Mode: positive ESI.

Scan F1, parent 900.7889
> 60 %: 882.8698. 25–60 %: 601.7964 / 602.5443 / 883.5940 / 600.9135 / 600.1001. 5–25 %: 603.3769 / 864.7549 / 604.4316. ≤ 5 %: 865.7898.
Ion formula probably C57H104NO6+. The selected precursor is its M+2 isotope peak. Elutes at 27.1 min.

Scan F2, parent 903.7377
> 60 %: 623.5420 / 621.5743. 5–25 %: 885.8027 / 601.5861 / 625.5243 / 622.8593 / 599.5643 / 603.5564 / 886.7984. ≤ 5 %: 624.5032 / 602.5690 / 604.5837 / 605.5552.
Ion C57H100NaO6+, likely [M+Na]+ of C57H100O6; structure open. A better scan would help confirm this. Estimated probability 0.89. Elutes at 27.2 min.
Peaks: 603.5564 C36H75O6+; 623.5420 C42H71O3+

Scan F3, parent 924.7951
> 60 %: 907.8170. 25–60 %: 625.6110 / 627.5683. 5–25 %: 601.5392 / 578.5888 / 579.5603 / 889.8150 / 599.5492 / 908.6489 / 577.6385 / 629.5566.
Ion formula probably C59H106NO6+. A better scan would help confirm this. Some main peaks are unassigned, so the spectrum may be mixed. Elutes at 27.2 min.

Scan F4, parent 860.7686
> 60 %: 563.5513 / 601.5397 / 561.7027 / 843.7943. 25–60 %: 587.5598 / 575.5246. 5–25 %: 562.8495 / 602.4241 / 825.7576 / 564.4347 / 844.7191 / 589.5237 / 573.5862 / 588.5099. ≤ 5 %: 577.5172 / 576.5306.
Ion formula probably C54H102NO6+. Elutes at 27.3 min.

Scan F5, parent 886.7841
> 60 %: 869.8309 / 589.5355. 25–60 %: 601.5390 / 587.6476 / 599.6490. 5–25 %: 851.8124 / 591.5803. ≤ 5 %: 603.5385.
Ion formula probably C56H104NO6+. Elutes at 27.3 min.

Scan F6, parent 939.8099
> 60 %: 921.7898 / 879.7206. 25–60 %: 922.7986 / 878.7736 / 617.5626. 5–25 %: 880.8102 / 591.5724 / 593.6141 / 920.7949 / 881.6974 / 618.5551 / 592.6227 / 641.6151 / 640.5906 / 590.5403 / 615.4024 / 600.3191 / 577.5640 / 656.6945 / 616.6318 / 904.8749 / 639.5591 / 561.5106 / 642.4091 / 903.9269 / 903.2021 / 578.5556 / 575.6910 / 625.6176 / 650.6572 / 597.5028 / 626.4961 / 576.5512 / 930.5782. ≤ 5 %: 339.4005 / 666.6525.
Composition C59H107N2O6+; not identified further. This ion alone may not settle the call. Elutes at 27.3 min.

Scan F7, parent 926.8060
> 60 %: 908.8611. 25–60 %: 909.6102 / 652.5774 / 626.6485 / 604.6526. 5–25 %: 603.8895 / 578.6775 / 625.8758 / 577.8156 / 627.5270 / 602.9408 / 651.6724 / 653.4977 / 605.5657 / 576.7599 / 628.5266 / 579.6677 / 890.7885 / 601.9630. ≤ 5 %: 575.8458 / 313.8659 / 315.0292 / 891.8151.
Ion formula probably C59H106NO6+. The selected precursor is its M+2 isotope peak. Elutes at 27.4 min.

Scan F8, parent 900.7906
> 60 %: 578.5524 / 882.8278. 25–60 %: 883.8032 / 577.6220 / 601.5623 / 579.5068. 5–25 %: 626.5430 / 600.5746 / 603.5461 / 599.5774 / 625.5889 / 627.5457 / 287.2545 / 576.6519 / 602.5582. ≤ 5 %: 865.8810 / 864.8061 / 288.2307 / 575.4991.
Ion formula probably C57H104NO6+. The selected precursor is its M+2 isotope peak. Elutes at 27.5 min.

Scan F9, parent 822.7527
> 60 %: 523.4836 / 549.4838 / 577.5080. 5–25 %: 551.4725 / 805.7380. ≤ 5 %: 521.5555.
Composition C51H100NO6+; not identified further. Elutes at 27.5 min.

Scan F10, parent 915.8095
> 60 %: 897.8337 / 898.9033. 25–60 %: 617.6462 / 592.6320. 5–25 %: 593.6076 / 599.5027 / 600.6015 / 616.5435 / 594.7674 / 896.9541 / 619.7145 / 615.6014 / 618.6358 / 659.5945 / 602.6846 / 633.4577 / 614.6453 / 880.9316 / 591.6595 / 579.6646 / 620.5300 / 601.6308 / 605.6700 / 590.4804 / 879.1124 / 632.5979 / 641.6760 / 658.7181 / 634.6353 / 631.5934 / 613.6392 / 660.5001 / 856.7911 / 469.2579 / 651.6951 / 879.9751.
Composition C57H107N2O6+; not identified further. This ion alone may not settle the call. Elutes at 27.5 min.

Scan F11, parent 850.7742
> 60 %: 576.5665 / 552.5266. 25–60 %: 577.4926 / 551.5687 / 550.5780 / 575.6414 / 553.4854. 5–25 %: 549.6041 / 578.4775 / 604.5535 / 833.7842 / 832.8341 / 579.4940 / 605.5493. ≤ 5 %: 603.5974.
Ion formula probably C53H102NO6+. The selected precursor is its M+2 isotope peak. Elutes at 27.6 min.

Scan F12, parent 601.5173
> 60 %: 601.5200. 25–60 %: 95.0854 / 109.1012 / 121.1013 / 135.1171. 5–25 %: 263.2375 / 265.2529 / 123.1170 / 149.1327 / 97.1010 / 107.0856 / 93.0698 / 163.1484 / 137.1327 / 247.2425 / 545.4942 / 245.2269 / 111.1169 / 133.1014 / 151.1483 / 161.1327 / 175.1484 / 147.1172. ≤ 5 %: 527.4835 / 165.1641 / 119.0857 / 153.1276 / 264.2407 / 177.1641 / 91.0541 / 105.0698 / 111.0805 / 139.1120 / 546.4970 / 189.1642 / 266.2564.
Ion formula probably C39H69O4+. Estimated probability 0.85. Elutes at 27.6 min.
Peaks: 91.0541 C7H7+; 93.0698 C7H9+; 95.0854 C7H11+; 97.1010 C7H13+; 105.0698 C8H9+; 107.0856 C8H11+; 109.1012 C8H13+; 111.0805 C7H11O+; 111.1169 C8H15+; 119.0857 C9H11+; 121.1013 C9H13+; 123.1170 C9H15+; 133.1014 C10H13+; 135.1171 C10H15+; 137.1327 C10H17+; 139.1120 C9H15O+; 147.1172 C11H15+; 149.1327 C11H17+; 151.1483 C11H19+; 153.1276 C10H17O+; 161.1327 C12H17+; 163.1484 C12H19+; 165.1641 C12H21+; 175.1484 C13H19+; 177.1641 C13H21+; 189.1642 C14H21+; 245.2269 C18H29+; 247.2425 C18H31+; 263.2375 C18H31O+; 265.2529 C18H33O+; 527.4835 C36H63O2+ (loss of C3H6O2); 545.4942 C36H65O3+ (loss of C3H4O); 601.5200 C39H69O4+ precursor

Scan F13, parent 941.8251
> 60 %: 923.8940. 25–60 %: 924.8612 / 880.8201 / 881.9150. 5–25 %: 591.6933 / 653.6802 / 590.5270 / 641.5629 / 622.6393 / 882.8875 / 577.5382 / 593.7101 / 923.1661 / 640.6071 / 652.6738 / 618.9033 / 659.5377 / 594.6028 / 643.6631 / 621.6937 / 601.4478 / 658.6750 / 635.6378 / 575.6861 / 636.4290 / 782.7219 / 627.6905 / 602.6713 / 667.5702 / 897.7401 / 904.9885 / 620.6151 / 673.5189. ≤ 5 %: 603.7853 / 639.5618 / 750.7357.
Ion formula probably C59H109N2O6+. This ion alone may not settle the call. Elutes at 27.6 min.

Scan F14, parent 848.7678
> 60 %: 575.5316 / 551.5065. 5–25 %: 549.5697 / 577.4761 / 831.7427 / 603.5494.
Composition C53H102NO6+; not identified further. A better scan would help confirm this. Elutes at 27.6 min.

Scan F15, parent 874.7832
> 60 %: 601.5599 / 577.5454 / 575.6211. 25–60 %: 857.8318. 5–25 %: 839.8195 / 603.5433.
Ion formula probably C55H104NO6+. A better scan would help confirm this. Elutes at 27.7 min.

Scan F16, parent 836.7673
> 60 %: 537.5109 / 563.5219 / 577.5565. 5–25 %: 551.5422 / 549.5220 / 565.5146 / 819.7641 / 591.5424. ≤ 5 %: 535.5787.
Composition C52H102NO6+; not identified further. Class: Glycerolipids. A better scan would help confirm this. Estimated probability 0.93. Elutes at 27.8 min.
Peaks: 549.5220 C36H69O3+; 577.5565 C38H73O3+

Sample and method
Source: Homo sapiens
Material: plasma
Method: LC-MS positive mode, Orbitrap Velos, CSH column
Extract: modified Folch chloroform/methanol
Dataset: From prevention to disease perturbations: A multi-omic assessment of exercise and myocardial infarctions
